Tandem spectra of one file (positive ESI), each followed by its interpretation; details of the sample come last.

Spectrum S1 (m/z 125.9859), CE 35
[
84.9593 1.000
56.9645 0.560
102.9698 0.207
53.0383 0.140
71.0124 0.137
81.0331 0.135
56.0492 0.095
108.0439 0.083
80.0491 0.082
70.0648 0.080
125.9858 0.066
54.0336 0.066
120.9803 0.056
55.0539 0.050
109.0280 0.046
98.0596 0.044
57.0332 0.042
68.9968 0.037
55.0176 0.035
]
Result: Reads as calcium adduct ion (CaC3H4NO2+). The spectrum may be mixed. Elutes at 805 s.

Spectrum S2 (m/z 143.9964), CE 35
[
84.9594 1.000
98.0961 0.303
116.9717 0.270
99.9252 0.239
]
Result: Likely inorganic or metal-containing ion. Elutes at 803 s.

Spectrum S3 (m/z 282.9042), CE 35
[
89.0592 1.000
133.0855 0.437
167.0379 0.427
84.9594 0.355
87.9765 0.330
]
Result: Likely inorganic or metal-containing ion. This scan alone may not settle the call. The spectrum may be mixed. Elutes at 805 s.

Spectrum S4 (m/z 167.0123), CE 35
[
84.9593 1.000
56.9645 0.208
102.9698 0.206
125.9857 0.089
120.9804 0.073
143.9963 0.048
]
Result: Likely inorganic or metal-containing ion. Elutes at 802 s.

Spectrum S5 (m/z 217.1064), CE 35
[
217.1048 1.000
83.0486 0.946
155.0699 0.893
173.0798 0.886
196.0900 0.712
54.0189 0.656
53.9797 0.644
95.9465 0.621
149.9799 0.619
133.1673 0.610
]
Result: Ion formula probably C10H17O5+. This scan alone may not settle the call. Much of the strong signal is not assigned to this ion. Elutes at 802 s.

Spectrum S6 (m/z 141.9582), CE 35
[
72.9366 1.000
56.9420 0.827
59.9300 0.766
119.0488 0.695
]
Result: Likely inorganic or metal-containing ion. Elutes at 803 s.

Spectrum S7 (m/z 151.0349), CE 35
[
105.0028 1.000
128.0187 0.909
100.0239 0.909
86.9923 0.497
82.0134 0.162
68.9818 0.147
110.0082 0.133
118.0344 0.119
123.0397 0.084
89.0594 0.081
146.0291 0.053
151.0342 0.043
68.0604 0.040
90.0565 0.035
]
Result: Reads as magnesium adduct ion (MgC5H7N2O2+). Elutes at 806 s.

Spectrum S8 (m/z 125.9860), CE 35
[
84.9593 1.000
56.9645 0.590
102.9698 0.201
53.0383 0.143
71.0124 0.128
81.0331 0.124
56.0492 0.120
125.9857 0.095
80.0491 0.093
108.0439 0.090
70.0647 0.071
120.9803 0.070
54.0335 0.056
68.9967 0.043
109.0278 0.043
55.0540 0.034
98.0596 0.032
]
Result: Reads as calcium adduct ion (CaC3H4NO2+). The spectrum may be mixed. Elutes at 802 s.

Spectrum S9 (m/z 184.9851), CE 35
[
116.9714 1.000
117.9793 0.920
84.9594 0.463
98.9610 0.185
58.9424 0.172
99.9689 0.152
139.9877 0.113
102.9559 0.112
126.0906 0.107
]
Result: Likely inorganic or metal-containing ion. Elutes at 802 s.

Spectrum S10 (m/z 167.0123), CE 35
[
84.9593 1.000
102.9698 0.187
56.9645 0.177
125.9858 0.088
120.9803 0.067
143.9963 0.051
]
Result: Likely inorganic or metal-containing ion. Elutes at 805 s.

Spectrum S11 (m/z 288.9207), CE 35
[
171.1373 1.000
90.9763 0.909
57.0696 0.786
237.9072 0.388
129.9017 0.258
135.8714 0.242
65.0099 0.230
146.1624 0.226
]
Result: No confident match or formula. Elutes at 805 s.

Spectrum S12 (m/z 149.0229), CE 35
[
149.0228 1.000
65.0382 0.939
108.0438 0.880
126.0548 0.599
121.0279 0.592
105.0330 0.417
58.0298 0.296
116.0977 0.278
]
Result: The ion is C8H5O3+. The spectrum may be mixed. Elutes at 804 s.

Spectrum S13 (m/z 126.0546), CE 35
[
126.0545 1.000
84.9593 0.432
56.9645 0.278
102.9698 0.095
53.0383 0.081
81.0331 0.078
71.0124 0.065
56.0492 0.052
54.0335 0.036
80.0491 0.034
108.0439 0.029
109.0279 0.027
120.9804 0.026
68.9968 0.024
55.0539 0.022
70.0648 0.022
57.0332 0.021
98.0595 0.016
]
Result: C6H8NO2+; most likely C6H7NO2 as [M+H]+. No structure assigned. The spectrum may be mixed. Elutes at 803 s.

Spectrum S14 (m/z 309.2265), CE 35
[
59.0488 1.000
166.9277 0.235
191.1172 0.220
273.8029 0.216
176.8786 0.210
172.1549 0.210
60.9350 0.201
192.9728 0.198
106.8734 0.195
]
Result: [M+H]+ of C15H32O6; best candidate, uncertain: PPG (5), CC(O)COC(C)COC(C)COC(C)COC(C)CO. Much of the strong signal is not assigned to this ion. Elutes at 802 s.

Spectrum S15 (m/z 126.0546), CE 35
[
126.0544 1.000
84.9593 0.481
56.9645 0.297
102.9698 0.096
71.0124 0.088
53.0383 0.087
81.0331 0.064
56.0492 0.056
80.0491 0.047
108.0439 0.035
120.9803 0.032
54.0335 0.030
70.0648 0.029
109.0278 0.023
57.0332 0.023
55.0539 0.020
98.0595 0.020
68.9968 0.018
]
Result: C6H8NO2+; most likely C6H7NO2 as [M+H]+. No structure assigned. Elutes at 801 s.

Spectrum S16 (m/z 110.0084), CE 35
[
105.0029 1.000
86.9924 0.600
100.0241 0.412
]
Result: Reads as magnesium adduct ion (MgC3H4NO2+). Elutes at 803 s.

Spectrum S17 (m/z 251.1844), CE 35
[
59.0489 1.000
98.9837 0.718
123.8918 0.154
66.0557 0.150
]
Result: The ion is C12H27O5+. This scan alone may not settle the call. Much of the strong signal is not assigned to this ion. The spectrum may be mixed. Elutes at 801 s.

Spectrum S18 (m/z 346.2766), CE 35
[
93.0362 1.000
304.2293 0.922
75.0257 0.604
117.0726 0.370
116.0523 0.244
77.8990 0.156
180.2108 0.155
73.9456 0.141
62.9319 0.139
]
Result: Mass differences fit C3H6 to 304.2293. Tentative formulas, best first: C19H40NO2S+ 0.52. The first would be C19H39NO2S as [M+H]+. If C19H40NO2S+: peaks explained: 304.2293 C16H34NO2S+, 117.0726 C6H13S+, 116.0523 C5H10NS+, 93.0362 C3H9OS+, 75.0257 C3H7S+. Elutes at 804 s.

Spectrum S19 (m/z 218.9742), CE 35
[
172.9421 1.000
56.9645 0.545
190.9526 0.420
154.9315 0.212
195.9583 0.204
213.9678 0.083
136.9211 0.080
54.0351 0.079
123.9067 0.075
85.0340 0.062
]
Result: Likely inorganic or metal-containing ion. Elutes at 804 s.

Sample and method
Organism or sample type: Homo sapiens
MS platform: Obitrap ID-X Tribrid
Time: 219 days post-mortem
Decomposition stage: Skeletonised
Clinical group: deceased body donor
Method: HILIC, positive ESI, metabolomics
Material: tibial bone
Study: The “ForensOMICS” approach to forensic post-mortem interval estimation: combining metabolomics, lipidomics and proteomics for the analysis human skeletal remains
